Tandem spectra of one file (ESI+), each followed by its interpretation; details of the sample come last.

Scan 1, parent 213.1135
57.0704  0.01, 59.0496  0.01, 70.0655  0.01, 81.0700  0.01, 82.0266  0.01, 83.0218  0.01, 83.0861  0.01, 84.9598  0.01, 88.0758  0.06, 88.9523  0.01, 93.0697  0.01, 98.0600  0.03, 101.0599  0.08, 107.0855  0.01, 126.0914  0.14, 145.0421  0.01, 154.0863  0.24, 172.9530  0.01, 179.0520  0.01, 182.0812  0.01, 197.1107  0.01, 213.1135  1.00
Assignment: Ion formula probably C11H17O4+. A better scan would help confirm this. Eluted at 2.2 min.

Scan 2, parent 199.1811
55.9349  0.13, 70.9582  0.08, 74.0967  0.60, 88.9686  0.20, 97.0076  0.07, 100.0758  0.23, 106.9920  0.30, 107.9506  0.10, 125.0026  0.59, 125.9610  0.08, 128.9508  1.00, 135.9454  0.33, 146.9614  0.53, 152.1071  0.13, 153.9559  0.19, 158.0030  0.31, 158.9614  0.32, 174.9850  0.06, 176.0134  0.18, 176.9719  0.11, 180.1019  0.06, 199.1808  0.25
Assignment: Ion formula probably C11H23N2O+. The call may need more than this one scan. Much of the strong signal is not assigned to this ion. Eluted at 2.2 min.

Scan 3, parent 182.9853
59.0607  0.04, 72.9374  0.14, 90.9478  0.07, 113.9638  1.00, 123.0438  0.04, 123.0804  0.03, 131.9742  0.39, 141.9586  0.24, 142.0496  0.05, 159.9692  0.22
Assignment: Reads as inorganic or metal-containing ion. Estimated probability 0.80. Eluted at 2.2 min.

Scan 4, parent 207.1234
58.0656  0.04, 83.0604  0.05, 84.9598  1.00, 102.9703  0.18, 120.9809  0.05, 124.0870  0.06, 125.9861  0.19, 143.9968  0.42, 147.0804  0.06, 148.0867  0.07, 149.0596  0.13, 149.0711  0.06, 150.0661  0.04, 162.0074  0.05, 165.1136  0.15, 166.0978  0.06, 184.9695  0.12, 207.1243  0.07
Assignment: Ion formula probably C10H15N4O+. The call may need more than this one scan. Much of the strong signal is not assigned to this ion. Eluted at 2.3 min.

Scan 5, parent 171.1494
55.0547  0.05 C4H7+, 72.0447  0.45 C3H6NO+, 83.0856  0.11 C6H11+, 84.9599  0.06, 88.9527  0.24, 89.0710  0.77 C3H9N2O+, 89.9399  0.07, 97.0078  0.04, 100.1121  0.28 C6H14N+, 106.9630  0.05, 107.9504  0.06, 109.9587  0.06, 111.0553  0.05, 113.1073  0.04 C6H13N2+, 125.9609  0.07, 130.0079  0.03, 130.0611  0.13, 130.9664  0.22, 142.1463  0.16, 148.0185  0.06, 148.9771  0.42, 171.1493  1.00 precursor
Assignment: Likely formula C9H18N2O ([M+H]+, ion C9H19N2O+). Estimated probability 0.89. Eluted at 2.3 min.
Candidates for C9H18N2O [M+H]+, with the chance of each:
  3-Cyclohexyl-1,1-dimethylurea, CN(C)C(=O)NC1CCCCC1: 0.32
  1-Cyclohexyl-3-ethylurea, CCNC(=O)NC1CCCCC1: 0.04
  other: 0.64

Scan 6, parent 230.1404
54.0706  0.02, 56.9654  0.02, 84.9599  0.04, 93.9737  0.03, 98.0600  0.03, 100.0756  0.05, 123.0802  0.03, 148.0868  0.35 C8H10N3+, 149.0712  0.03, 149.0825  0.10 C7H9N4+, 189.1135  0.14 C10H13N4+, 211.1272  0.04, 230.1411  1.00 precursor
Assignment: Ion formula probably C12H16N5+. The call may need more than this one scan. Estimated probability 0.84. Eluted at 2.3 min.

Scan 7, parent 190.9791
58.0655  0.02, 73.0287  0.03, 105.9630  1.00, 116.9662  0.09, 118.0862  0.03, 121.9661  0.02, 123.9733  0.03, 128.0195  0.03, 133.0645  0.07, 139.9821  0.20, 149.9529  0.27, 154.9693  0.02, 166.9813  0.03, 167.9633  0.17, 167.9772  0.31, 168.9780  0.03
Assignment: Reads as inorganic or metal-containing ion. Estimated probability 0.80. Eluted at 2.3 min.

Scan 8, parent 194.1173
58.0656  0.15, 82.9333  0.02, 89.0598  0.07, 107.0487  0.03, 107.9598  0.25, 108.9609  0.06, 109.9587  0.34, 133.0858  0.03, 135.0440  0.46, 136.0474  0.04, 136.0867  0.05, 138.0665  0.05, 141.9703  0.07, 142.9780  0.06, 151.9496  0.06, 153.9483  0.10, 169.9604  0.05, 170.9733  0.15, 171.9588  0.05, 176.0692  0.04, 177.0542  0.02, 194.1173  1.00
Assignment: Likely formula C11H15NO2 ([M+H]+, ion C11H16NO2+). Eluted at 2.3 min.

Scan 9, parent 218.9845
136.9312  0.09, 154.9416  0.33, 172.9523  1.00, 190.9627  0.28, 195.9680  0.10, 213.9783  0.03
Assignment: Reads as inorganic or metal-containing ion. Estimated probability 0.80. Eluted at 2.4 min.

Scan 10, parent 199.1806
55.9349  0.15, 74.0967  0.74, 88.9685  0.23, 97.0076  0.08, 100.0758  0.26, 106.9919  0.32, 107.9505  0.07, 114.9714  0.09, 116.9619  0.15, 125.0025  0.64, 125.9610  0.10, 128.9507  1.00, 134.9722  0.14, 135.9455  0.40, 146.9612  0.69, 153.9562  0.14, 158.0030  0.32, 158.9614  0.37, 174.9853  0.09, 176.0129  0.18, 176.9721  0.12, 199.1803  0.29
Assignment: Ion formula probably C11H23N2O+. The call may need more than this one scan. Much of the strong signal is not assigned to this ion. Eluted at 2.4 min.

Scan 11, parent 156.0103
65.0390  0.20 C5H5+, 68.0499  0.21 C4H6N+, 72.9374  0.06, 74.9378  0.05, 79.0181  0.03, 80.0497  0.03, 90.9478  0.03, 92.0495  0.71 C6H6N+, 93.0527  0.05, 96.0443  0.03, 108.0444  1.00 C6H6NO+, 109.0478  0.08, 110.0601  0.33, 111.0632  0.02, 113.9637  0.14 C3NO2S+, 115.9641  0.20, 120.0556  0.02, 131.9743  0.06, 133.9747  0.07, 156.0115  0.08 precursor
Assignment: Likely formula C6H5NO2S ([M+H]+, ion C6H6NO2S+). Estimated probability 0.83. Eluted at 2.4 min.

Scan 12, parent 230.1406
51.0497  0.01, 53.9430  0.01, 83.0861  0.01 C6H11+, 86.0603  0.01, 98.0598  0.02, 100.0757  0.03, 107.0604  0.01 C6H7N2+, 148.0869  0.28 C8H10N3+, 149.0711  0.04, 149.0824  0.09 C7H9N4+, 169.8328  0.01, 189.1134  0.10 C10H13N4+, 190.0977  0.06, 213.1131  0.02 C12H13N4+, 214.0986  0.02, 230.1405  1.00 precursor
Assignment: Ion formula probably C12H16N5+. Estimated probability 0.66. Eluted at 2.5 min.

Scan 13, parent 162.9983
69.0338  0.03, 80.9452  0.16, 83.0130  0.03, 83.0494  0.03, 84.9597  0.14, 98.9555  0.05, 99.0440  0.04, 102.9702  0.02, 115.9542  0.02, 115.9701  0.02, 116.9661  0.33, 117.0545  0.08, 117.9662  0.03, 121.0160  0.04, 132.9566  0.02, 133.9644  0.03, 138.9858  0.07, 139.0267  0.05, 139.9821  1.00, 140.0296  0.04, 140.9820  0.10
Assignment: Reads as inorganic or metal-containing ion. A better scan would help confirm this. Estimated probability 0.78. Eluted at 2.5 min.

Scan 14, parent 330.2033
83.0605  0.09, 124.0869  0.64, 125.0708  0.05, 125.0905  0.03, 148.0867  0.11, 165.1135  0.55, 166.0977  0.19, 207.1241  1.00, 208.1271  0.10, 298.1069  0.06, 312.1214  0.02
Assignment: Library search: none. Ranked ion formulas (unconfirmed): C16H24N7O+ 0.09. By mass alone: 83.0605 C4H7N2+. Eluted at 2.5 min.

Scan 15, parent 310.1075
77.0782  0.04, 89.0598  0.04, 121.0281  0.05 C7H5O2+, 133.0860  0.05, 167.0333  0.06 C8H7O4+, 197.0417  0.05, 238.0866  0.27 C15H12NO2+, 274.0912  0.07, 282.0750  0.29 C16H12NO4+, 310.1063  1.00 precursor
Assignment: Likely formula C18H15NO4 ([M+H]+, ion C18H16NO4+). Estimated probability 0.75. Eluted at 2.5 min.
Candidates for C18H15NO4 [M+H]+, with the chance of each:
  ethyl 4-(1,3-dioxo-4H-isoquinolin-2-yl)benzoate, CCOC(=O)c1ccc(N2C(=O)Cc3ccccc3C2=O)cc1: 0.11
  other: 0.89

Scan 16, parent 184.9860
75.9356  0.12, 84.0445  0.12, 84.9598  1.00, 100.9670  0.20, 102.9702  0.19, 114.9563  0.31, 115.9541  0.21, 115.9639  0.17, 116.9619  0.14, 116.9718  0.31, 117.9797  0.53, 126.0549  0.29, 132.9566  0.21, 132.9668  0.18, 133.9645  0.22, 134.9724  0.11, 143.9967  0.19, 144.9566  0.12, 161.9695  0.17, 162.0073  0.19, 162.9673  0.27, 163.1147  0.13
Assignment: Reads as inorganic or metal-containing ion. Estimated probability 0.80. Eluted at 2.5 min.

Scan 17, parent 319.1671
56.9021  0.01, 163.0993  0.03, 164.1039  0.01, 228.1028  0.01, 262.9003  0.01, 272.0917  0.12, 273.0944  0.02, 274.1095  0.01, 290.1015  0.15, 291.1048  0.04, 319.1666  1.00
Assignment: Ion formula probably C17H23N2O4+. A better scan would help confirm this. Eluted at 2.6 min.

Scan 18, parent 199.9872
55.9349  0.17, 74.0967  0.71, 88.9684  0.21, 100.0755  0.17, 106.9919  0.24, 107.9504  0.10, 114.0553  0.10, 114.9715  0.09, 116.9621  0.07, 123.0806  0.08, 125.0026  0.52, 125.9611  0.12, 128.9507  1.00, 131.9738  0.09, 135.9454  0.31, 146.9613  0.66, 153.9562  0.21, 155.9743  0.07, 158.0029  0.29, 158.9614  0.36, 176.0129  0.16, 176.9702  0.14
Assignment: Reads as inorganic or metal-containing ion. Estimated probability 0.80. Eluted at 2.6 min.

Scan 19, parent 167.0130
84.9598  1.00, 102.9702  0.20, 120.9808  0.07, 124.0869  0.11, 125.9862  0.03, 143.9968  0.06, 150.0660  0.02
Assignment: Reads as inorganic or metal-containing ion. Estimated probability 0.80. Eluted at 2.7 min.

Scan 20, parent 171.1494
55.0547  0.05 C4H7+, 72.0447  0.47 C3H6NO+, 72.0811  0.04 C4H10N+, 83.0856  0.12 C6H11+, 84.9596  0.05, 88.9526  0.25, 89.0710  0.71 C3H9N2O+, 89.9398  0.06, 97.0075  0.04, 100.1121  0.42 C6H14N+, 106.9632  0.04, 107.9506  0.07, 111.0555  0.07, 113.1074  0.06 C6H13N2+, 125.9613  0.08, 130.0078  0.04, 130.0611  0.21, 130.9665  0.21, 142.1465  0.26, 148.0184  0.06, 148.9770  0.43, 171.1492  1.00 precursor
Assignment: Likely formula C9H18N2O ([M+H]+, ion C9H19N2O+). Estimated probability 0.89. Eluted at 2.7 min.
Candidates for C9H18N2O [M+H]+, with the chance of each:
  3-Cyclohexyl-1,1-dimethylurea, CN(C)C(=O)NC1CCCCC1: 0.32
  1-Cyclohexyl-3-ethylurea, CCNC(=O)NC1CCCCC1: 0.04
  other: 0.64

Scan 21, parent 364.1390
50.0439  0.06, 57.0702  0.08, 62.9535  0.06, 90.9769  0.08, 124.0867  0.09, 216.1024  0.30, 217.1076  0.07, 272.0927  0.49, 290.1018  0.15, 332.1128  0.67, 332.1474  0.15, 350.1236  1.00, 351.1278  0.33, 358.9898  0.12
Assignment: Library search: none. Ranked ion formulas (unconfirmed): C18H22NO7+ 0.76. Under C18H22NO7+: fragments: 350.1236 C17H20NO7+, 332.1128 C17H18NO6+, 290.1018 C15H16NO5+, 272.0927 C15H14NO4+, 216.1024 C13H14NO2+, 57.0702 C4H9+. Mass differences fit CH4O to 332.1128. Eluted at 2.7 min.

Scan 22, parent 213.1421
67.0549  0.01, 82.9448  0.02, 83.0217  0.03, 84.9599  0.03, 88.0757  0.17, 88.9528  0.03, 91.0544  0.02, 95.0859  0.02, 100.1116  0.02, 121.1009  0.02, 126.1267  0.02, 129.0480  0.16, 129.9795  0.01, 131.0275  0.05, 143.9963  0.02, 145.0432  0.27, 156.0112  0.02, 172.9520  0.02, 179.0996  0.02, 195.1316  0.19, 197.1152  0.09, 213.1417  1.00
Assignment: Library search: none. Formula: undetermined. Mass differences fit H2O to 195.1316. By mass alone: 126.1267 C8H16N+, 121.1009 C9H13+, 100.1116 C6H14N+, 95.0859 C7H11+, 67.0549 C5H7+. Eluted at 2.8 min.

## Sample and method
Source: Mus musculus
Mass spectrometer: Q Exactive
Study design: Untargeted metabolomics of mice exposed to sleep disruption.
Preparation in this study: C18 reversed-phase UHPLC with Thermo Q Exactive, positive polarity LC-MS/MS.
Material: standard mix
Run type: standard
Method: C18 reversed-phase UHPLC, positive mode, Q Exactive
Strain: C57BL/6N
Data set: ONR MouseStudy
MassIVE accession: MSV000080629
